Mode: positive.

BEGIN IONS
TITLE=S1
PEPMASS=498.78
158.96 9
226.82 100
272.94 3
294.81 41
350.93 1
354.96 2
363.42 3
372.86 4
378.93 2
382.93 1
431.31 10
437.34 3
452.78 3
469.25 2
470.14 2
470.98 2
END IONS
Reads as inorganic or metal-containing ion. Retention 1.6 min.

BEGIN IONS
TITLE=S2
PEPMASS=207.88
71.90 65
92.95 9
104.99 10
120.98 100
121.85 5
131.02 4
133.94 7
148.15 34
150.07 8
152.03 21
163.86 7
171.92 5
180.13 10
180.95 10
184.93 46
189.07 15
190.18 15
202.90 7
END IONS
Reads as inorganic or metal-containing ion. Retention 6.2 min.

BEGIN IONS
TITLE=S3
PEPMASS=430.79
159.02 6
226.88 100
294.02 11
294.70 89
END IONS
Reads as inorganic or metal-containing ion. Retention 1.6 min.

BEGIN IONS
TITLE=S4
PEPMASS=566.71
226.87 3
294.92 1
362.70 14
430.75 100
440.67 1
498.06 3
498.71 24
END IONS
Reads as inorganic or metal-containing ion. Retention 1.6 min.

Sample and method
Acquired on: LTQ Advantage Max spectrometer
Study design: Purified secondary metabolites from marine cyanobacteria were analysed by mass spectrometry, apparently as reference spectra for a molecular networking library. The runs are individual compounds, not a comparative experiment.
Run details: run type: standard; method: LTQ Advantage Max
Data set: Cyanobacteria, secondary metabolites
